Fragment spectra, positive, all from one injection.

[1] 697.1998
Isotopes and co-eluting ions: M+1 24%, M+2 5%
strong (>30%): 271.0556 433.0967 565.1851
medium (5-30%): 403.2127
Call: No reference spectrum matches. Ranked ion formulas (unconfirmed): C35H34N2NaO12+ 0.37; C32H38KN2O13+ 0.24. Observed at 43.0 min. Collision energy 35.

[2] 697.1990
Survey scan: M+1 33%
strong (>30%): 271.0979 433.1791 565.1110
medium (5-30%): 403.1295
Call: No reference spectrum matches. Ranked ion formulas (unconfirmed): C32H33N4O14+ 0.10. Observed at 43.1 min. Collision energy 35.

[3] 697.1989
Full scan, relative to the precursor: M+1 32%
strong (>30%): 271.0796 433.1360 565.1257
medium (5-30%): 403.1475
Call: Tentative composition C31H37O18+. This scan alone may not settle the call. Observed at 43.1 min. Collision energy 35.

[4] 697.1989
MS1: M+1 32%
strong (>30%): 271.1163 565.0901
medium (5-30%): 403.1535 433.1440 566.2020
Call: Tentative composition C31H37O18+. This scan alone may not settle the call. Observed at 43.1 min. Collision energy 35.

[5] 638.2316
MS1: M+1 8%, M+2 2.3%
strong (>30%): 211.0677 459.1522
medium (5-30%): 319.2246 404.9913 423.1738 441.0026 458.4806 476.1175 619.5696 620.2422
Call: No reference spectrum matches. Ranked ion formulas (unconfirmed): C34H35F3N3O4S+ 0.34. Observed at 43.2 min. Collision energy 35.

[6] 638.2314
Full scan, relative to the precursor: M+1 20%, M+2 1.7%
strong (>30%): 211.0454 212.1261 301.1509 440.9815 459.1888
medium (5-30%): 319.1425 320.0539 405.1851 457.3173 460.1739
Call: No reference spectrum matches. Ranked ion formulas (unconfirmed): C30H37N3NaO11+ 0.16. Observed at 43.2 min. Collision energy 35.

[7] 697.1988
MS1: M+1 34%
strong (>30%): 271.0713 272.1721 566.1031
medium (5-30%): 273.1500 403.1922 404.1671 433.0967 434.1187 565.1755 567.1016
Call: Tentative composition C31H37O18+. This scan alone may not settle the call. Observed at 43.2 min. Collision energy 35.

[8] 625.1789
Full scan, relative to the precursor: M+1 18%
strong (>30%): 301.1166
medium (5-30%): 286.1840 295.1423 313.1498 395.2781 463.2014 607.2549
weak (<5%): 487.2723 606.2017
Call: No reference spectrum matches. Ranked ion formulas (unconfirmed): C23H40NaO14P2+ 0.08. Observed at 43.5 min. Collision energy 35.

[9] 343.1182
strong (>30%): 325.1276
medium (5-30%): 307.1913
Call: Tentative composition C19H19O6+. This scan alone may not settle the call. Some main peaks are unassigned, so the spectrum may be mixed. Observed at 43.7 min. Collision energy 35.

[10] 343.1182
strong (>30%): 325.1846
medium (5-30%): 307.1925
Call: Tentative composition C19H19O6+. This scan alone may not settle the call. Some main peaks are unassigned, so the spectrum may be mixed. Observed at 43.7 min. Collision energy 35.

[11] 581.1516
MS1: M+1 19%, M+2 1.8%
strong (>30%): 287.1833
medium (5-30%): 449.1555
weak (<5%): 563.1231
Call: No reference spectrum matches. Ranked ion formulas (unconfirmed): C21H36NaO13P2+ 0.51. If right, neutral C21H36O13P2, [M+Na]+. Observed at 43.8 min. Collision energy 35.

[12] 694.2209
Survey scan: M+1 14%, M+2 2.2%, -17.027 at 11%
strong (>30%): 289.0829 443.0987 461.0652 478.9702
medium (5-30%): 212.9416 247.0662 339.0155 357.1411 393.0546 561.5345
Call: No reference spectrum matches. Ranked ion formulas (unconfirmed): C20H46N3O19P2+ 0.29. Observed at 44.0 min. Collision energy 35.

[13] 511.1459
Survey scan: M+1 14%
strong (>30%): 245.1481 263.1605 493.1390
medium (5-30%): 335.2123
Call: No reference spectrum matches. Ranked ion formulas (unconfirmed): C27H24N2NaO7+ 0.29. Observed at 44.3 min. Collision energy 35.

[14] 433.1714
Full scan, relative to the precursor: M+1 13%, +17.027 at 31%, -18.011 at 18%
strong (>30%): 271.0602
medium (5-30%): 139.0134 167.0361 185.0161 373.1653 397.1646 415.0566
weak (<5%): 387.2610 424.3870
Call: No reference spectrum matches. Ranked ion formulas (unconfirmed): C20H25N4O7+ 0.22. Observed at 44.7 min. Collision energy 35.

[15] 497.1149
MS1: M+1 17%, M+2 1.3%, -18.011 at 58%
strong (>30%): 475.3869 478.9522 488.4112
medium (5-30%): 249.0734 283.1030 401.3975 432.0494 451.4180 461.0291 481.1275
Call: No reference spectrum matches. No confident formula. Observed at 44.8 min. Collision energy 35.

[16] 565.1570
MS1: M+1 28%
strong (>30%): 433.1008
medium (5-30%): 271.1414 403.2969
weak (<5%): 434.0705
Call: Tentative composition C26H29O14+. This scan alone may not settle the call. Observed at 45.0 min. Collision energy 35.

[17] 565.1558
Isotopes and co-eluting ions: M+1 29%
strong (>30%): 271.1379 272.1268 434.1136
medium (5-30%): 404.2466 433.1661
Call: Tentative composition C26H29O14+. This scan alone may not settle the call. Observed at 45.1 min. Collision energy 35.

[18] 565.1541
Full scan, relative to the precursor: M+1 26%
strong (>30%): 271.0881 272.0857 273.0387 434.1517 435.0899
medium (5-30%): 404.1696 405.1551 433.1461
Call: Tentative composition C26H29O14+. This scan alone may not settle the call. Observed at 45.1 min. Collision energy 35.

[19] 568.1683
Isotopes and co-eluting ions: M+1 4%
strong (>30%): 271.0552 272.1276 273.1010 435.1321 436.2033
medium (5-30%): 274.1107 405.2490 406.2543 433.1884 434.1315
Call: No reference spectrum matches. Ranked ion formulas (unconfirmed): C29H27N3NaO8+ 0.38. Observed at 45.2 min. Collision energy 35.

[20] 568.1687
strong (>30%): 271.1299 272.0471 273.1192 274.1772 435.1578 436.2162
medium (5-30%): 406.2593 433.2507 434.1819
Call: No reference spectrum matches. Ranked ion formulas (unconfirmed): C22H36NO12P2+ 0.13. Observed at 45.2 min. Collision energy 35.

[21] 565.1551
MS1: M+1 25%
strong (>30%): 271.1333 [C17H19O3+] 433.1033
weak (<5%): 403.2358
Call: Tentative composition C26H29O14+. This scan alone may not settle the call. (p = 0.90). Observed at 45.4 min. Collision energy 35.
Chance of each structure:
- Apiin, O=c1cc(-c2ccc(O)cc2)oc2cc(OC3OC(CO)C(O)C(O)C3OC3OCC(O)(CO)C3O)cc(O)c12 as [M+H]+ 0.21
- Pelargonidin 3-lathyroside, OCC1OC(Oc2cc3c(O)cc(O)cc3[o+]c2-c2ccc(O)cc2)C(OC2OCC(O)C(O)C2O)C(O)C1O as [M]+ 0.05
- not listed 0.74

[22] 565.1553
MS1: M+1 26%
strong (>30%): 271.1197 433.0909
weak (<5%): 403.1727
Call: Ion formula C26H29O14+; adduct and structure open. This scan alone may not settle the call. Observed at 45.4 min. Collision energy 35.

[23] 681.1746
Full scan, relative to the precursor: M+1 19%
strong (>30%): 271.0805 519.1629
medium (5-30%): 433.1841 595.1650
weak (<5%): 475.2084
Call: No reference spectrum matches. Ranked ion formulas (unconfirmed): C29H33N2O17+ 0.13. Observed at 45.4 min. Collision energy 35.

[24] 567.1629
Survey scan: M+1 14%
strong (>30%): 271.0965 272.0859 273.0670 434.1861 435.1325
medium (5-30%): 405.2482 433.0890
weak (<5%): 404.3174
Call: Tentative composition C26H29O14+. The selected precursor is its M+2 isotope peak. Observed at 45.5 min. Collision energy 35.

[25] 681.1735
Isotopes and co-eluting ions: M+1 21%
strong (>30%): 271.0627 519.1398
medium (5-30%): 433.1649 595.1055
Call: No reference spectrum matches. Ranked ion formulas (unconfirmed): C22H38N2O20P+ 0.30; C24H33N4O19+ 0.12. Observed at 45.5 min. Collision energy 35.

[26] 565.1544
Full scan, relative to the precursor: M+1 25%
strong (>30%): 271.0806 [C12H15O7+] 272.0892 [C12H16O7+•] 273.0553 434.1290 435.1163
medium (5-30%): 433.1376
weak (<5%): 404.2098 405.2623
Call: Ion formula C26H29O14+; adduct and structure open. This scan alone may not settle the call. (p = 0.93). Observed at 45.6 min. Collision energy 35.

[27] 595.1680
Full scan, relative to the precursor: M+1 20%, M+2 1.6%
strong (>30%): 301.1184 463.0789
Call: Ion formula C27H31O15+; adduct and structure open. This scan alone may not settle the call. Some main peaks are unassigned, so the spectrum may be mixed. Observed at 45.7 min. Collision energy 35.

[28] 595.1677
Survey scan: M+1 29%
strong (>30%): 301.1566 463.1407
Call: Ion formula C27H31O15+; adduct and structure open. This scan alone may not settle the call. Observed at 45.8 min. Collision energy 35.

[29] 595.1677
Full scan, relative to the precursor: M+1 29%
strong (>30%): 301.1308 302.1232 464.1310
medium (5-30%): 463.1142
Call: Ion formula C27H31O15+; adduct and structure open. This scan alone may not settle the call. Observed at 45.8 min. Collision energy 35.

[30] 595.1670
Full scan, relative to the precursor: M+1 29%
strong (>30%): 301.0558 [C12H13O9+] 302.1017 464.1666 [C23H28O10+•]
medium (5-30%): 463.1058
weak (<5%): 434.2526
Call: Ion formula C27H31O15+; adduct and structure open. This scan alone may not settle the call. (p = 0.93). Observed at 45.8 min. Collision energy 35.

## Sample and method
Listed for the study as a whole: Petroselinum crispum, blank sample
Mass spectrometer: LTQ-FT (Thermo Fisher Scientific)
This injection: organism: Petroselinum crispum; tissue: root; cultivar: Paramount; treatment: cultivation shelf grown, 15N labeled
Title: LC-MS analysis of parsley
Repository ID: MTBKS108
